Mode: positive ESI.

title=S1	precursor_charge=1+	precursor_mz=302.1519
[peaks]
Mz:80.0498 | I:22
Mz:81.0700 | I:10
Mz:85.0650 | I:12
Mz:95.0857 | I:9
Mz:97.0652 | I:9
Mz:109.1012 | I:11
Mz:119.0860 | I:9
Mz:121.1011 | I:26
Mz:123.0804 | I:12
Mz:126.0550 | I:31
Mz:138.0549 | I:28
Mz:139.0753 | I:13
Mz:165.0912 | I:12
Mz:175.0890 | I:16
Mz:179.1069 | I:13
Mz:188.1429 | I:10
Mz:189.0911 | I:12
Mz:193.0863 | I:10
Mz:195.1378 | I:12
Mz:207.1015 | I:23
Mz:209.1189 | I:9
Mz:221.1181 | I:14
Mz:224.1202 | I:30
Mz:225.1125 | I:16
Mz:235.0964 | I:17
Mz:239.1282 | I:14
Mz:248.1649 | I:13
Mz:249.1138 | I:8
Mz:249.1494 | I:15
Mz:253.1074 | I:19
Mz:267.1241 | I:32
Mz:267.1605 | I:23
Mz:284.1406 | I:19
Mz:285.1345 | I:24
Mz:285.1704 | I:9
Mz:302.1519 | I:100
Losses from the precursor: H2O to 284.1406. Fragments with one fitting formula: 138.0549 C7H8NO2+, 126.0550 C6H8NO2+, 121.1011 C9H13+, 109.1012 C8H13+, 97.0652 C6H9O+, 85.0650 C5H9O+, 81.0700 C6H9+, 80.0498 C5H6N+. No confident formula. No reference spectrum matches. RT 6.1 min.

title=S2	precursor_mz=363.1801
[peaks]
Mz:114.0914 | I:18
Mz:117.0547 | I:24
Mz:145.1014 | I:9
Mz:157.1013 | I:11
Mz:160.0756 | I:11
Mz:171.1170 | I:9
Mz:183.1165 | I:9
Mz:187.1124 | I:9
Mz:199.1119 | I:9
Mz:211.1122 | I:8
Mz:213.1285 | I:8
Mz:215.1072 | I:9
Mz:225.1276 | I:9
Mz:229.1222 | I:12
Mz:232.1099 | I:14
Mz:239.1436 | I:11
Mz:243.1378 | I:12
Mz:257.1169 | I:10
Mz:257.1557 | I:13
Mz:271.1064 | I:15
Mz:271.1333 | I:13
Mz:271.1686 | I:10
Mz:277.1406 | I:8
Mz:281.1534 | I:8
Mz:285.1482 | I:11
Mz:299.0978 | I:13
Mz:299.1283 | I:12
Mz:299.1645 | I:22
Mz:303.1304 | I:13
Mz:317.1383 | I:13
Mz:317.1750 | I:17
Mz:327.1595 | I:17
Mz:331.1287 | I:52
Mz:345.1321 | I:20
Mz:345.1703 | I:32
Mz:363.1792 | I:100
Losses from the precursor: H2O to 345.1703, 2 H2O to 327.1595, CH2O2 to 317.1750, CH2O2 + H2O to 299.1645. Main product ions: 345.1703 C20H25O5+, 299.1645 C19H23O3+, 117.0547 C5H9O3+. Likely formula C20H26O6 ([M+H]+, ion C20H27O6+). Estimated probability 0.85. RT 6.1 min.

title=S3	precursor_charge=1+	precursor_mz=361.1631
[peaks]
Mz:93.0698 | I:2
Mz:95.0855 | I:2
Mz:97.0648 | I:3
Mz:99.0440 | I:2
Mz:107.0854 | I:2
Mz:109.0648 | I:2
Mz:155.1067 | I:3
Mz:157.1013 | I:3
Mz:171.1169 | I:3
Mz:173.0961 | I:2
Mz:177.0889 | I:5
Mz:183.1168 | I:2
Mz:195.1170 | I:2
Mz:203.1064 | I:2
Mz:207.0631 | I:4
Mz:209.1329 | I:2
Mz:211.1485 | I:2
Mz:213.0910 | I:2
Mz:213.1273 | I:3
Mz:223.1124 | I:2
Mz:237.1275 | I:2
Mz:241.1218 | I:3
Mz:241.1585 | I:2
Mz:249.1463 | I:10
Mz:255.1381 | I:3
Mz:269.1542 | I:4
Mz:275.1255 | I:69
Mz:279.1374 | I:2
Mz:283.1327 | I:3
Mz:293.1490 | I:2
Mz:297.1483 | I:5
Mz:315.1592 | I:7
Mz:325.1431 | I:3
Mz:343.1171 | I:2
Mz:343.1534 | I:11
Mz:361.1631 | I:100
Losses from the precursor: H2O to 343.1534. Ion formula C20H25O6+; adduct and structure open. Possibly formed in the source. RT 6.1 min.

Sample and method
Source given for the study: environmental samples
Acquired on: Q Exactive
This injection: material: seawater dissolved organic matter extract; setting: dark incubation experiment; extract: PPL solid-phase extraction, methanol eluate
Project: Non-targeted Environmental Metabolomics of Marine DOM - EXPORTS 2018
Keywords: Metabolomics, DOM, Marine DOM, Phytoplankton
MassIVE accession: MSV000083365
